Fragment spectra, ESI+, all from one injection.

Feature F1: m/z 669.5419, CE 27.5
74.0963 (8), 79.8704 (1), 83.0855 (1, C6H11+), 264.2685 (2), 265.2718 (1), 337.2743 (5, C21H37O3+), 339.2893 (1, C21H39O3+), 347.3811 (1), 359.2560 (3, C21H36NaO3+), 365.3041 (2, C23H41O3+), 367.3165 (1, C21H44NaO3+), 387.2852 (1, C23H40NaO3+), 389.3024 (1, C23H42NaO3+), 422.7477 (1), 669.5428 (100, C41H74NaO5+ (precursor))
ID: The ion is C41H74NaO5+. Class: Glycerolipids. Another ion of the same compound would help confirm this. Confidence 0.95. Retention time: 21.5 min.

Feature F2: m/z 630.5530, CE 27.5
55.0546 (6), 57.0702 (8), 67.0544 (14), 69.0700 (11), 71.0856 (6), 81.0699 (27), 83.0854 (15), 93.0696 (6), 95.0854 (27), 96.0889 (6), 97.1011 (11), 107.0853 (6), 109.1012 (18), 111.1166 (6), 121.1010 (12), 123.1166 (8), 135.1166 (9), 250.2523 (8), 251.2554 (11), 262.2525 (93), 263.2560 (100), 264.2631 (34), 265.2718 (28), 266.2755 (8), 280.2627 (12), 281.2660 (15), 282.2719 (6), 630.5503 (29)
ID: The ion is C41H73O4+. The selected precursor is its M+1 isotope peak. Retention time: 21.5 min.

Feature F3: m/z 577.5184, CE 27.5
55.0546 (15, C4H7+), 57.0702 (76, C4H9+), 67.0545 (31, C5H7+), 69.0700 (48, C5H9+), 71.0857 (65, C5H11+), 79.0543 (10, C6H7+), 81.0699 (68, C6H9+), 83.0856 (60, C6H11+), 85.1012 (53, C6H13+), 93.0699 (10, C7H9+), 95.0855 (100, C7H11+), 97.1011 (40, C7H13+), 107.0851 (10, C8H11+), 109.1012 (63, C8H13+), 111.1167 (22, C8H15+), 121.1011 (33, C9H13+), 123.1167 (31, C9H15+), 135.1168 (23, C10H15+), 137.1323 (16, C10H17+), 149.1326 (6, C11H17+), 151.1481 (9, C11H19+), 239.2360 (21, C16H31O+), 247.2424 (10, C18H31+), 252.2691 (6), 264.2679 (78), 265.2742 (39), 282.2785 (9), 577.5183 (79, C37H69O4+ (precursor))
ID: Best ion formula, uncertain: C37H69O4+. Retention time: 21.4 min.

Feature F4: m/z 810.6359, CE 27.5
57.0339 (15, C3H5O+), 57.0703 (27, C4H9+), 71.0856 (34, C5H11+), 85.1012 (25, C6H13+), 86.0964 (6, C5H12N+), 99.1168 (6, C7H15+), 113.1323 (3), 146.9814 (5), 184.0732 (100), 627.5970 (4), 669.6169 (9, C45H81O3+)
ID: Best ion formula, uncertain: C47H89NO7P+. Confidence 0.72. Retention time: 21.5 min.

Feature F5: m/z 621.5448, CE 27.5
57.0703 (12, C4H9+), 67.0544 (11, C5H7+), 69.0700 (14, C5H9+), 71.0856 (9, C5H11+), 81.0699 (20, C6H9+), 83.0855 (18, C6H11+), 85.1012 (8, C6H13+), 95.0855 (28, C7H11+), 97.1012 (16, C7H13+), 109.1012 (19, C8H13+), 111.1167 (8, C8H15+), 121.1011 (14, C9H13+), 123.1168 (10, C9H15+), 135.1169 (14, C10H15+), 149.1324 (10, C11H17+), 236.2373 (12), 252.2685 (12), 262.2526 (29), 263.2578 (16), 264.2682 (100), 265.2729 (51), 282.2785 (14), 283.2823 (8), 313.2733 (7, C19H37O3+), 337.2732 (16, C21H37O3+), 339.2888 (60, C21H39O3+), 341.3052 (25, C21H41O3+), 603.5305 (17)
ID: Best ion formula, uncertain: C39H73O5+. Confidence 0.53. Retention time: 21.5 min.

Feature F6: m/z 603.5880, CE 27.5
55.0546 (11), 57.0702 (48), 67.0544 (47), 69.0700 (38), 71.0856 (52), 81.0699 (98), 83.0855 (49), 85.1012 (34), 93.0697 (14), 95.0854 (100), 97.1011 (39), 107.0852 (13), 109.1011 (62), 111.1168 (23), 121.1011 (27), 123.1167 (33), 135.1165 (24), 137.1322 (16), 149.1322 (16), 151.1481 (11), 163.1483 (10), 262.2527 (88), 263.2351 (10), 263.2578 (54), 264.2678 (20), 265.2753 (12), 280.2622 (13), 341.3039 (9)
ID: A weak lead: Cer 40:2;O2, C40H77NO3, [M+H-H2O]+. The selected precursor is its M+1 isotope peak. Confidence 0.60. The spectrum may be mixed. Retention time: 21.5 min.

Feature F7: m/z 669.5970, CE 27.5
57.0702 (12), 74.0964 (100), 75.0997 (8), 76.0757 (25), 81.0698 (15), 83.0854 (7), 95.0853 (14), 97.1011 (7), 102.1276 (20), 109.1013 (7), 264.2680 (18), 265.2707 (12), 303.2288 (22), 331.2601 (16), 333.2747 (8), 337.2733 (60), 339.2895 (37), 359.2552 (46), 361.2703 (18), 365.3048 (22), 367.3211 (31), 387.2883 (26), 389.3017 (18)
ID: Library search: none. No confident formula. Small ions: 109.1013 C8H13+, 102.1276 C6H16N+, 97.1011 C7H13+, 95.0853 C7H11+, 83.0854 C6H11+, 81.0698 C6H9+, 76.0757 C3H10NO+, 74.0964 C4H12N+, 57.0702 C4H9+. The spectrum may be mixed. Retention time: 21.5 min.

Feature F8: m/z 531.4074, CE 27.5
57.0702 (25, C4H9+), 69.0700 (5, C5H9+), 71.0856 (26, C5H11+), 73.0284 (22, C3H5O2+), 77.0056 (3), 83.0854 (5, C6H11+), 85.1011 (19, C6H13+), 97.1012 (8, C7H13+), 99.1168 (4, C7H15+), 105.0004 (100, C3H5O2S+), 111.1167 (6, C8H15+), 123.0110 (12, C3H7O3S+), 345.2084 (3)
ID: Likely CCCCCCCCCCCCOC(=O)CCSCCC(=O)OCCCCCCC(O)CCCCC or a close isomer (C30H58O5S, [M+H]+). Class: Carboxylic acids and derivatives. Confidence 0.87. Retention time: 21.4 min.
Structure candidates for C30H58O5S [M+H]+, most likely first: Didodecyl 3,3'-sulphinylbispropionate, CCCCCCCCCCCCOC(=O)CC[S+]([O-])CCC(=O)OCCCCCCCCCCCC (0.30); CCCCCCCCCCCCOC(=O)CCSCCC(=O)OCCCCCCC(O)CCCCC (0.05); CCCCCCCCCCCCOC(=O)CCSCC(O)C(=O)OCCCCCCCCCCCC (0.04); CC(C)CCCCCCCCCOC(=O)CC[S+]([O-])CCC(=O)OCCCCCCCCCC(C)C (in silico) (0.03); CCCCCCCCCCCCOC(=O)CCSCCC(=O)OCCCCCCCCCCCCO (in silico) (0.03); none of these (0.55)

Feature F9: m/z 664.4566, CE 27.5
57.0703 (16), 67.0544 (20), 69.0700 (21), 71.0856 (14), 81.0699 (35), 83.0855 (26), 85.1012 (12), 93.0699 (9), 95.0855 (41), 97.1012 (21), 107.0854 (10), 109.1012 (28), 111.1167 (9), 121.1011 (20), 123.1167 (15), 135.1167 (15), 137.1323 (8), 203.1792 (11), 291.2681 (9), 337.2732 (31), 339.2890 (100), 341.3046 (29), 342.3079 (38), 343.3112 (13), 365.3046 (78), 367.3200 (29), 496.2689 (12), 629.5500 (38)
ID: Best ion formula, uncertain: C42H64O4P+. The selected precursor is its M+1 isotope peak. The spectrum may be mixed. Retention time: 21.4 min.

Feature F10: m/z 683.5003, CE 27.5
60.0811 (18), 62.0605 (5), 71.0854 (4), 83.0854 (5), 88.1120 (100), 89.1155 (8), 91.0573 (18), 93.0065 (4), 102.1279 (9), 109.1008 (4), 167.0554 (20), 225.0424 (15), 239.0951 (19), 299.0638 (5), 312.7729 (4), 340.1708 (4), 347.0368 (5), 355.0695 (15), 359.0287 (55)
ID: The ion is C41H72KO5+. Another ion of the same compound would help confirm this. Much of the strong signal is not assigned to this ion. Retention time: 21.4 min.

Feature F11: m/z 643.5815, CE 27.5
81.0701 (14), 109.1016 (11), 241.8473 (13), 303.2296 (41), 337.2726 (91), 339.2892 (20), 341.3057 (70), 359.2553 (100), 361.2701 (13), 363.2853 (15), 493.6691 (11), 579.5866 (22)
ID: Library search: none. No confident formula. Small ions: 109.1016 C8H13+, 81.0701 C6H9+. The spectrum may be mixed. Retention time: 21.6 min.

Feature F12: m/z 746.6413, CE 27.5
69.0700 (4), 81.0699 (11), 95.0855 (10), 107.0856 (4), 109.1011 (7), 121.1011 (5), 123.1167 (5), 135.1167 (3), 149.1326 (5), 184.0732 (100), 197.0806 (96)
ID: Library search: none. Candidate ion formulas, none certain: C43H89NO6P+, score 0.72. Assuming C43H89NO6P+: fragments: 149.1326 C11H17+, 123.1167 C9H15+, 121.1011 C9H13+, 109.1011 C8H13+, 95.0855 C7H11+, 81.0699 C6H9+, 69.0700 C5H9+. The spectrum may be mixed. Retention time: 21.6 min.

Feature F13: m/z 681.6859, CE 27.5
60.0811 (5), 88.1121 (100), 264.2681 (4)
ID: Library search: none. Candidate ion formulas, none certain: C43H89N2O3+, score 0.89. If right, neutral C43H88N2O3, [M+H]+. Assuming C43H89N2O3+: peaks explained: 88.1121 C5H14N+, 60.0811 C3H10N+. Retention time: 21.5 min.

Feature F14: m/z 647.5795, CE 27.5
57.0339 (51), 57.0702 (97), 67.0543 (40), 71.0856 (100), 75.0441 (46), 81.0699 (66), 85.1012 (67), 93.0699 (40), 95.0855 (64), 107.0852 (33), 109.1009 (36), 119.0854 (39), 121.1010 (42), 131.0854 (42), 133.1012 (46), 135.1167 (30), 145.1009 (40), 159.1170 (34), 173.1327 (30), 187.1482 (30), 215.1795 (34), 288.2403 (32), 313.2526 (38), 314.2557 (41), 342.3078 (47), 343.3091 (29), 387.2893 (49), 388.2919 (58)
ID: The ion is C41H76NO4+. Class: Glycerolipids. The selected precursor is its M+1 isotope peak. Confidence 0.95. Retention time: 21.4 min.

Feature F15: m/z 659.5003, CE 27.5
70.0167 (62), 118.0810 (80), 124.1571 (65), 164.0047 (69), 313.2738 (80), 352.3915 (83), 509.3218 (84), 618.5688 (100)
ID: The ion is C39H72KO5+. Another ion of the same compound would help confirm this. Much of the strong signal is not assigned to this ion. Retention time: 21.5 min.

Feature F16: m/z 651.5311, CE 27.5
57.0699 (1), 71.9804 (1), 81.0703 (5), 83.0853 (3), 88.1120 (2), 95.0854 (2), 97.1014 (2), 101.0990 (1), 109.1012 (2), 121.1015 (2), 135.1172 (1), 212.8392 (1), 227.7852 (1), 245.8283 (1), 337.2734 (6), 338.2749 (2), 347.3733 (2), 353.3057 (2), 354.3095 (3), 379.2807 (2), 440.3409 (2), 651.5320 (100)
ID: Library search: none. No confident formula. Small ions: 135.1172 C10H15+, 121.1015 C9H13+, 109.1012 C8H13+, 97.1014 C7H13+, 95.0854 C7H11+, 88.1120 C5H14N+, 83.0853 C6H11+, 81.0703 C6H9+, 57.0699 C4H9+. Retention time: 21.4 min.

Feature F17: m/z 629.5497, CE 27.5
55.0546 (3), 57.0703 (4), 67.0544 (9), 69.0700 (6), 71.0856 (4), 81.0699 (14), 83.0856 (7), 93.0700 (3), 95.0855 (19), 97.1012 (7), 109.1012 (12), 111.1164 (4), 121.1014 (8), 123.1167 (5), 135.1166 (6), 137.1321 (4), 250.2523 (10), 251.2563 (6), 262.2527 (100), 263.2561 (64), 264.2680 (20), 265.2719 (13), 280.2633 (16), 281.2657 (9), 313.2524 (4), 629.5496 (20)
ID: The ion is C41H73O4+. This scan alone may not settle the call. Much of the strong signal is not assigned to this ion. Retention time: 21.5 min.

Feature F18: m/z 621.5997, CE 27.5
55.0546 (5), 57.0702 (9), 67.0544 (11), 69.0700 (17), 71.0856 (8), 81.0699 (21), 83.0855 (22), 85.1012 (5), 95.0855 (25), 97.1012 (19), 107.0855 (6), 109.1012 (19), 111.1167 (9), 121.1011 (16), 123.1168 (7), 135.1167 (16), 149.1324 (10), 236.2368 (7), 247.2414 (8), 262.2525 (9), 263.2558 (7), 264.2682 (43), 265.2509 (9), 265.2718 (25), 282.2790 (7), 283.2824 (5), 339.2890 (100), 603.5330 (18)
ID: [M+H]+ of Cer 40:2;O2, C40H77NO3. The selected precursor is its M+1 isotope peak. Confidence 0.91. The spectrum may be mixed. Retention time: 21.4 min.

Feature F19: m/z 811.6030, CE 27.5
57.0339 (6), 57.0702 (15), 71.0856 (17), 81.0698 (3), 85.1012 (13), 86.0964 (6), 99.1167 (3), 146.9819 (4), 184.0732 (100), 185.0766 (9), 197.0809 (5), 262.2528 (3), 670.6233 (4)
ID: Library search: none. No confident formula. Small ions: 86.0964 C5H12N+, 85.1012 C6H13+, 71.0856 C5H11+, 57.0702 C4H9+, 57.0339 C3H5O+. Retention time: 21.4 min.

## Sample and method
MS platform: Thermo Q Exactive Orbitrap
Method: positive mode
Run type: pooled QC
Run details: material: Heart; treatment: High Fat Diet; genotype: WT; chromatography: Reversed phase; Imtakt Cadenza CD-C18 (150 x 2.1mm, 3um)
Title: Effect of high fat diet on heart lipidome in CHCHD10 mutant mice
